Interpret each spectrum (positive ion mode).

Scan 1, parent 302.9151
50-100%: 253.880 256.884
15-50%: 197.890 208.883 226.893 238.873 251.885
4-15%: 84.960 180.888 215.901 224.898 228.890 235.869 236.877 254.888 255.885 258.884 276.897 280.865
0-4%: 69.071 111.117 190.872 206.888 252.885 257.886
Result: Reads as inorganic or metal-containing ion. (p = 0.80). RT = 22 s

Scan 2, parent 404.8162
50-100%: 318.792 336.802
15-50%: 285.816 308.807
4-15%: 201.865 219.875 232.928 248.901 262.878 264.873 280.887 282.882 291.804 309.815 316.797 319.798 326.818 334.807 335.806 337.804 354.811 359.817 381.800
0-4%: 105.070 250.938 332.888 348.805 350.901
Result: Reads as inorganic or metal-containing ion. (p = 0.80). RT = 15 s

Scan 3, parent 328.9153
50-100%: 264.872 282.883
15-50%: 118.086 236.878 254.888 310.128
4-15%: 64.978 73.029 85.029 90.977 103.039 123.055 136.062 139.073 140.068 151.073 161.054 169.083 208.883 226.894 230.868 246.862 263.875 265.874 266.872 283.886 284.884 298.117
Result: Reads as inorganic or metal-containing ion. (p = 0.80). RT = 32 s

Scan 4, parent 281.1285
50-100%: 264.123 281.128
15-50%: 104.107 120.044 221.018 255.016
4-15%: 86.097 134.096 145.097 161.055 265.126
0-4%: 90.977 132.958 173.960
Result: The ion is C17H17N2O2+. A better scan would help confirm this. Some main peaks are unassigned, so the spectrum may be mixed. RT = 32 s

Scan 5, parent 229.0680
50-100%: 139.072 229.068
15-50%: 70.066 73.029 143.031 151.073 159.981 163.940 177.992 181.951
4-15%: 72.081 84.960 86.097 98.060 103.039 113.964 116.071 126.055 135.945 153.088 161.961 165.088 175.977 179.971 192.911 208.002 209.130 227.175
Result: By mass alone: 126.055 C6H8NO2+, 103.039 C4H7O3+, 98.060 C5H8NO+. RT = 47 s

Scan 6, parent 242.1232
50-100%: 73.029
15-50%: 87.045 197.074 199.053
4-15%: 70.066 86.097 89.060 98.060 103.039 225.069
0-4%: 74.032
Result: Likely formula C8H16O7 ([M+NH4]+, ion C8H20NO7+). (p = 0.85). RT = 34 s.
Peak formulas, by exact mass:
  m/z 103.039 C4H7O3+ loss of C4H13NO4
  m/z 89.060 C4H9O2+ loss of C4H11NO5
  m/z 87.045 C4H7O2+ loss of C4H13NO5
  m/z 73.029 C3H5O2+ loss of C5H15NO5

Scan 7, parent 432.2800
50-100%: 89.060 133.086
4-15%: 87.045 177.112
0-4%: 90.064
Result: [M+NH4]+ of C18H38O10, probably Nonaethylene glycol, OCCOCCOCCOCCOCCOCCOCCOCCOCCO. Likely class: Organooxygen compounds. (p = 0.87). RT = 72 s.
Structure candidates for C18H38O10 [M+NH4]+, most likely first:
  87% Nonaethylene glycol, OCCOCCOCCOCCOCCOCCOCCOCCOCCO
  13% none of these
Peak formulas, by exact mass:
  m/z 177.112 C8H17O4+
  m/z 133.086 C6H13O3+
  m/z 89.060 C4H9O2+
  m/z 87.045 C4H7O2+

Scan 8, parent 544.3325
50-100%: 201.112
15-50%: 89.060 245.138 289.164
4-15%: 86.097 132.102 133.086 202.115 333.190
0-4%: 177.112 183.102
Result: [M+NH4]+ of C24H46O12; best candidate, uncertain: O=C(CCCCCCC(=O)OCCOCCOCCOCCO)OCCOCCOCCOCCO. (p = 0.60). RT = 193 s.
Structure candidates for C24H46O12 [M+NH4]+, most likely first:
  60% O=C(CCCCCCC(=O)OCCOCCOCCOCCO)OCCOCCOCCOCCO
  40% none of these
Peak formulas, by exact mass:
  m/z 245.138 C12H21O5+
  m/z 201.112 C10H17O4+
  m/z 133.086 C6H13O3+
  m/z 89.060 C4H9O2+

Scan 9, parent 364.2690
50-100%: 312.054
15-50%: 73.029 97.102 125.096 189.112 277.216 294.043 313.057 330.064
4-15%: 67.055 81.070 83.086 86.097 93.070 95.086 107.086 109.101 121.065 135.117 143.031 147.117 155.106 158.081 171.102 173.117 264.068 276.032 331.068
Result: Best ion formula, uncertain: C18H38NO6+. Some main peaks are unassigned, so the spectrum may be mixed. RT = 258 s

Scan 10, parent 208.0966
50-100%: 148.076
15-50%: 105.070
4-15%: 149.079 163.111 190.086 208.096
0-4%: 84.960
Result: Likely formula C11H13NO3 ([M+H]+, ion C11H14NO3+). (p = 0.88). RT = 154 s.
Structure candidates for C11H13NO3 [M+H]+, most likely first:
  22% methyl 2-oxo-2-(2-phenylethylamino)acetate, COC(=O)C(=O)NCCc1ccccc1
  14% 3-oxo-3-(2-phenylethylamino)propanoic acid, O=C(O)CC(=O)NCCc1ccccc1 (in silico)
  64% none of these
Peak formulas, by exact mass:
  m/z 208.096 precursor
  m/z 190.086 C11H12NO2+ loss of H2O
  m/z 148.076 C9H10NO+ loss of C2H4O2
  m/z 105.070 C8H9+ loss of C3H5NO3

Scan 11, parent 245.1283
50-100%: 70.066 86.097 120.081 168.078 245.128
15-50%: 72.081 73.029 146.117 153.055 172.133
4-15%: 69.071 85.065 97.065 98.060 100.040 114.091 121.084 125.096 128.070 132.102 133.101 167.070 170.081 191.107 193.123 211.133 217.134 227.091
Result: The ion is C14H17N2O2+. (p = 0.96). RT = 140 s.
Peak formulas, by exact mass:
  m/z 245.128 precursor
  m/z 217.134 C13H17N2O+ loss of CO
  m/z 191.107 C12H15O2+ loss of C2H2N2
  m/z 133.101 C10H13+ loss of C4H4N2O2
  m/z 128.070 C6H10NO2+ loss of C8H7N
  m/z 125.096 C8H13O+ loss of C6H4N2O
  m/z 120.081 C8H10N+ loss of C6H7NO2
  m/z 114.091 C6H12NO+ loss of C8H5NO
  m/z 100.040 C4H6NO2+ loss of C10H11N
  m/z 98.060 C5H8NO+ loss of C9H9NO
  m/z 97.065 C6H9O+ loss of C8H8N2O
  m/z 86.097 C5H12N+ loss of C9H5NO2
  m/z 85.065 C5H9O+ loss of C9H8N2O
  m/z 73.029 C3H5O2+ loss of C11H12N2
  m/z 72.081 C4H10N+ loss of C10H7NO2
  m/z 70.066 C4H8N+ loss of C10H9NO2
  m/z 69.071 C5H9+ loss of C9H8N2O2

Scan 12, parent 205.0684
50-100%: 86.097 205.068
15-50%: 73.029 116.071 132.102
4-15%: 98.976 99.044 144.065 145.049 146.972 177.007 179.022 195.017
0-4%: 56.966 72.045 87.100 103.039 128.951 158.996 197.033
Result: Unknown. RT = 32 s

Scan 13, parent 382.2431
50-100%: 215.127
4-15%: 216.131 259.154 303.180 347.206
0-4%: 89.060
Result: Likely formula C17H32O8 ([M+NH4]+, ion C17H36NO8+). Some main peaks are unassigned, so the spectrum may be mixed. RT = 193 s

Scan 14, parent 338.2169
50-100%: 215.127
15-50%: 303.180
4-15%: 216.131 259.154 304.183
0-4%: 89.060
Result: Likely formula C15H28O7 ([M+NH4]+, ion C15H32NO7+). Some main peaks are unassigned, so the spectrum may be mixed. RT = 189 s

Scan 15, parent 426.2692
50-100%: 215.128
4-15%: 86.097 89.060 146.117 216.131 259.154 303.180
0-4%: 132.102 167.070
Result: Likely formula C19H36O9 ([M+NH4]+, ion C19H40NO9+). (p = 0.86). RT = 202 s.
Structure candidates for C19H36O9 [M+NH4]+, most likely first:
  16% O=C(O)CCCCCCCC(=O)OCCOCCOCCOCCOCCO (in silico)
  84% none of these
Peak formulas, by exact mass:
  m/z 215.128 C11H19O4+
  m/z 89.060 C4H9O2+

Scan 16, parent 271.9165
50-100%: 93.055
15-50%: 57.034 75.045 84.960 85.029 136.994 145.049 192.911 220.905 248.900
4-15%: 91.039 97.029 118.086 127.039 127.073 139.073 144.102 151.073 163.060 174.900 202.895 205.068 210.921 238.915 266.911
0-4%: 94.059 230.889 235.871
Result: Reads as inorganic or metal-containing ion. A better scan would help confirm this. (p = 0.78). RT = 32 s

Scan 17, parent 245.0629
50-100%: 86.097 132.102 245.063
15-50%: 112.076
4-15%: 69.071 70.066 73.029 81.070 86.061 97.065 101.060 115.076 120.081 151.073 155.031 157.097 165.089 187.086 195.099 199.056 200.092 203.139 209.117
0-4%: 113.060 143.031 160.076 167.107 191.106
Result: By mass alone: 115.076 C6H11O2+, 101.060 C5H9O2+. RT = 49 s

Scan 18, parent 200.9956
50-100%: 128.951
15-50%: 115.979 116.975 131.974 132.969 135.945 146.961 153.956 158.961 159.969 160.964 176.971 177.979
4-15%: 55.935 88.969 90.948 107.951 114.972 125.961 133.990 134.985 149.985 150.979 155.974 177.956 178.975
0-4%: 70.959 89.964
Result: Reads as inorganic or metal-containing ion. (p = 0.80). RT = 22 s

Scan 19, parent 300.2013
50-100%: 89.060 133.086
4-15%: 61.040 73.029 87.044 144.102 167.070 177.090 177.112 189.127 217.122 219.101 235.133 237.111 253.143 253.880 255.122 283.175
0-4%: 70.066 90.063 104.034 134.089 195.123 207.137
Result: [M+NH4]+ of C12H26O7, probably Hexaethylene glycol, OCCOCCOCCOCCOCCOCCO. Likely class: Organooxygen compounds. (p = 0.89). RT = 49 s.
Structure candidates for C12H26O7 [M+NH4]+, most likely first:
  89% Hexaethylene glycol, OCCOCCOCCOCCOCCOCCO
  11% none of these
Peak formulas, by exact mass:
  m/z 283.175 C12H27O7+ loss of NH3
  m/z 133.086 C6H13O3+ loss of C6H17NO4
  m/z 89.060 C4H9O2+
  m/z 87.044 C4H7O2+
  m/z 73.029 C3H5O2+

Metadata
Organisms in the study include: Alternaria sp. CIGOM4, Penicillium echinulatum CONTIG4, Biatriospora sp. CIGOM2, Penicillium sp. CIGOM10
Instrument: Q Exactive Plus
Material: fungal solid rice culture extract
Extract: methanol-chloroform 1:1, defatted with hexane
Project: SELECTED DEEP SEA SEDIMENT FUNGI CIGOM 20211012
